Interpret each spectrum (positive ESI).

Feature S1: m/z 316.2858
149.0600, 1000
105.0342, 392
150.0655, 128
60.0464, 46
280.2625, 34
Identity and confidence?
Best ion formula, uncertain: C18H38NO3+. Observed at 6.6 min.

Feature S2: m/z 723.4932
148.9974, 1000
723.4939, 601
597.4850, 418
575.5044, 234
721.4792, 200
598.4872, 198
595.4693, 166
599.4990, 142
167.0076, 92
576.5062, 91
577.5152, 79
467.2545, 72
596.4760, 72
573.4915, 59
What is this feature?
[M+Na]+ of C39H73O8P; a weak lead is CCCCCC=CCC=CCCCCCCCC(=O)OCC(COP(=O)(O)OCC)OC(=O)CCCCCCCCCCCCCCC or something close to it. Class: Glycerophospholipids. Observed at 12.8 min.
Peaks:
  723.4939 C39H73NaO8P+ precursor
  599.4990 C37H68NaO4+ loss of C2H5O4P
  573.4915 C37H65O4+ loss of C2H8NaO4P
  467.2545 C23H41NaO6P+
  167.0076 C2H9NaO5P+
  148.9974 C2H7NaO4P+
Chance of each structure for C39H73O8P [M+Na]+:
  1-palmitoyl-2-linoleoyl-glycero-3-phosphoethanol, CCCCCC=CCC=CCCCCCCCC(=O)OC(COC(=O)CCCCCCCCCCCCCCC)COP(=O)(O)OCC 0.30
  CCCCCC=CCC=CCCCCCCCC(=O)OCC(COP(=O)(O)OCC)OC(=O)CCCCCCCCCCCCCCC 0.20
  CCCCCC=CCC=CCCCCCCCC(=O)OC(COC(=O)C(C)CCCCCCCCCCCCC)COP(=O)(O)OCC 0.04
  something else 0.46

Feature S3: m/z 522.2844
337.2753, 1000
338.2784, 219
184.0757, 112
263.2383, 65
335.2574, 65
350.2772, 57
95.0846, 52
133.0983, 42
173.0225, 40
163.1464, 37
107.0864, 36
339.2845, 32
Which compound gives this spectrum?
A weak lead: LPS 18:2, C24H44NO9P, [M+H]+. Observed at 6.6 min.
Peaks:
  337.2753 C21H37O3+ loss of C3H8NO6P
  335.2574 C21H35O3+ loss of C3H10NO6P
  263.2383 C18H31O+
  184.0757 C12H10NO+
  95.0846 C7H11+

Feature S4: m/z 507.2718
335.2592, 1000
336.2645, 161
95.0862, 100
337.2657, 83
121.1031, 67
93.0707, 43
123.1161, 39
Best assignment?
A weak lead: LPG 18:3, C24H43O9P, [M+H]+. Observed at 6.5 min.
Peaks:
  335.2592 C21H35O3+ loss of C3H9O6P
  95.0862 C7H11+
  93.0707 C7H9+

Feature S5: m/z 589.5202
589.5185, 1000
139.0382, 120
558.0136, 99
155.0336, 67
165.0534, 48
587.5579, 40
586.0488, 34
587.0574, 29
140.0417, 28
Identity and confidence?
Best ion formula, uncertain: C38H69O4+. Observed at 10.7 min.

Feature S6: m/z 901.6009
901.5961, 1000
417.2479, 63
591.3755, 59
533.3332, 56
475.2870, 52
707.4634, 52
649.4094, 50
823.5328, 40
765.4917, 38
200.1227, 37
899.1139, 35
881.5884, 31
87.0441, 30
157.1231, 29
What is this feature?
Small ions: 157.1231 C9H17O2+, 87.0441 C4H7O2+. Formula: undetermined. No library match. Observed at 11.1 min.

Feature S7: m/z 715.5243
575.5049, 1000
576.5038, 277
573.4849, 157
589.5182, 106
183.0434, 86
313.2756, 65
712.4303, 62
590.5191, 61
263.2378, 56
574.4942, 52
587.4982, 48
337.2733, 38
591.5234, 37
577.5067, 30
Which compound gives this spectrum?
C40H76O8P+; most likely C40H75O8P as [M+H]+. No structure assigned. Observed at 11.0 min.
Peaks:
  589.5182 C38H69O4+ loss of C2H7O4P
  575.5049 C37H67O4+ loss of C3H9O4P
  573.4849 C37H65O4+ loss of C3H11O4P
  313.2756 C19H37O3+
  263.2378 C18H31O+
  183.0434 C12H7O2+
Chance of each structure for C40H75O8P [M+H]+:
  CCCCCC=CCC=CCCCCCCCC(=O)OC(COC(=O)CCCCCCCCCCCCCCCC)COP(=O)(O)OCC 0.30
  CCCCCCC=CCC=CCCCCCCCC(=O)OC(COC(=O)CCCCCCCCCCCCCCC)COP(=O)(O)OCC 0.06
  something else 0.64

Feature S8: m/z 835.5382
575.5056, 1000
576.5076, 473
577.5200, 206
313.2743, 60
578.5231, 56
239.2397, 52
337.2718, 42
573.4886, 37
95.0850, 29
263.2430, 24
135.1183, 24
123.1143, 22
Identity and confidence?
A weak lead: PI 34:2, C43H79O13P, [M+H]+. Observed at 8.3 min.
Peaks:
  577.5200 C37H69O4+
  575.5056 C37H67O4+
  337.2718 C21H37O3+
  313.2743 C19H37O3+

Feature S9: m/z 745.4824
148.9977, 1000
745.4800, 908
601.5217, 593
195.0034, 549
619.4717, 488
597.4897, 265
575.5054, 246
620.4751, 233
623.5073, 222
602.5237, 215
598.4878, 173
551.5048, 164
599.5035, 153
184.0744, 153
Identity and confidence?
C41H71NaO8P+; most likely C41H71O8P as [M+Na]+. No structure assigned. This scan alone may not settle the call. Observed at 10.1 min.
Peaks:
  745.4800 C41H71NaO8P+ precursor
  601.5217 C39H69O4+ loss of C2H2NaO4P
  195.0034 C3H9NaO6P+
  184.0744 C9H12O4+•
  148.9977 C2H7NaO4P+
Chance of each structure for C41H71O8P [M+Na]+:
  CCC=CCC=CCC=CCCCCCCCC(=O)OC(COC(=O)CCCCCCCC=CCC=CCCCCC)COP(=O)(O)OCC 0.30
  something else 0.70

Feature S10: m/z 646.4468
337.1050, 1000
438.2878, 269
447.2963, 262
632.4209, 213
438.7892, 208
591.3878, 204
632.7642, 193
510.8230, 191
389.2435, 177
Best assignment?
Candidate ion formulas, none certain: C34H65NO8P+ 0.15. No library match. Observed at 11.5 min.

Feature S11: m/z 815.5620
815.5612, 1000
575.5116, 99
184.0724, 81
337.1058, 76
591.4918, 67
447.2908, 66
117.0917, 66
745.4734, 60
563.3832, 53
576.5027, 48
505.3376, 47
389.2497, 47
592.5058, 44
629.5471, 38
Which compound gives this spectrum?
Small ions: 117.0917 C6H13O2+. Formula: undetermined. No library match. Observed at 10.4 min.

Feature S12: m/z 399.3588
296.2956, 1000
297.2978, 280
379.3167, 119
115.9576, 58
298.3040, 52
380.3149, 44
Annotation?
[M+H]+ of C23H46N2O3; probably pendecamaine, CCCCCCCCCCCCCCCC(=O)NCCC[N+](C)(C)CC(=O)[O-] or a near isomer. Class: Carboxylic acids and derivatives. Observed at 7.0 min.
Peaks:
  296.2956 C19H38NO+ loss of C4H9NO2
Chance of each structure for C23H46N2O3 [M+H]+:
  pendecamaine, CCCCCCCCCCCCCCCC(=O)NCCC[N+](C)(C)CC(=O)[O-] 0.80
  something else 0.20

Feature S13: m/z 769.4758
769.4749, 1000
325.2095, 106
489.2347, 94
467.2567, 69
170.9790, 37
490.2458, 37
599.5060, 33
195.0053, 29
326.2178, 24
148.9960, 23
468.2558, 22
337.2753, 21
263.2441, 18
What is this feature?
Best ion formula, uncertain: C43H71NaO8P+. This ion alone may not settle the call. Observed at 11.7 min.
Peaks:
  769.4749 C43H71NaO8P+ precursor
  599.5060 C39H67O4+ loss of C4H4NaO4P
  489.2347 C25H39NaO6P+
  337.2753 C21H37O3+

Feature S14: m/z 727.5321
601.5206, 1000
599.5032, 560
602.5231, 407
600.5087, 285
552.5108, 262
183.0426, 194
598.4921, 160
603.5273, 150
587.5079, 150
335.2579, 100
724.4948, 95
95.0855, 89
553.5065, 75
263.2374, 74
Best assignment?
C41H76O8P+; most likely C41H75O8P as [M+H]+. No structure assigned. Observed at 9.9 min.
Peaks:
  601.5206 C39H69O4+ loss of C2H7O4P
  600.5087 C39H68O4+•
  599.5032 C39H67O4+ loss of C2H9O4P
  598.4921 C39H66O4+•
  335.2579 C21H35O3+
  263.2374 C18H31O+
  183.0426 C5H12O5P+
  95.0855 C7H11+
Chance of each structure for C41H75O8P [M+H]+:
  CCC=CCC=CCC=CCCCCCCCC(=O)OC(COC(=O)CCCCCCCCCCCCCCCCC)COP(=O)(O)OCC 0.30
  CCCCCC=CCC=CCCCCCCCCCC(=O)OC(COC(=O)CCCCCCCC=CCCCCCC)COP(=O)(O)OCC 0.11
  something else 0.59

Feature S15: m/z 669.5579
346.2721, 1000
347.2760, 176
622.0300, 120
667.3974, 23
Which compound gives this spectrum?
Best ion formula, uncertain: C40H74N2NaO4+. Observed at 7.7 min.

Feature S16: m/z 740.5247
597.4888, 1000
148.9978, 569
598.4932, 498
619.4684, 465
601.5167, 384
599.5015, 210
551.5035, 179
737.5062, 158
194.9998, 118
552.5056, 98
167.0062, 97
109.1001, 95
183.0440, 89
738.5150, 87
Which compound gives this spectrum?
Best ion formula, uncertain: C41H75NO8P+. Observed at 10.4 min.
Peaks:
  619.4684 C34H68O7P+ loss of C7H7NO
  601.5167 C39H69O4+ loss of C2H6NO4P
  599.5015 C39H67O4+ loss of C2H8NO4P
  551.5035 C35H67O4+ loss of C6H8NO4P
  183.0440 C12H7O2+
Chance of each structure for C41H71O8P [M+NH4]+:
  CCC=CCC=CCC=CCCCCCCCC(=O)OC(COC(=O)CCCCCCCC=CCC=CCCCCC)COP(=O)(O)OCC 0.22
  something else 0.78

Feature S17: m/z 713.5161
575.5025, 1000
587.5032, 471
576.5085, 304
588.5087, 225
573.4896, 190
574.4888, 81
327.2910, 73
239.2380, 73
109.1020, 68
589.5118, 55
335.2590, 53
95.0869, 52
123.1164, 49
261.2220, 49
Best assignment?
[M+H]+ of C40H73O8P; a weak lead is CCC=CCC=CCC=CCCCCCCCC(=O)OC(COC(=O)CCCCCCCCCCCCCCCC)COP(=O)(O)OCC or something close to it. Observed at 9.8 min.
Peaks:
  587.5032 C38H67O4+ loss of C2H7O4P
  575.5025 C37H67O4+ loss of C3H7O4P
  573.4896 C37H65O4+ loss of C3H9O4P
  335.2590 C21H35O3+
  327.2910 C20H39O3+
  261.2220 C18H29O+
  239.2380 C16H31O+
  123.1164 C9H15+
  109.1020 C8H13+

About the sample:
Source given for the study: food metagenome
Instrument: maXis
Method: dilution 1x
Material: raw green onion
Data set: GFOP - subsets - Qemistree
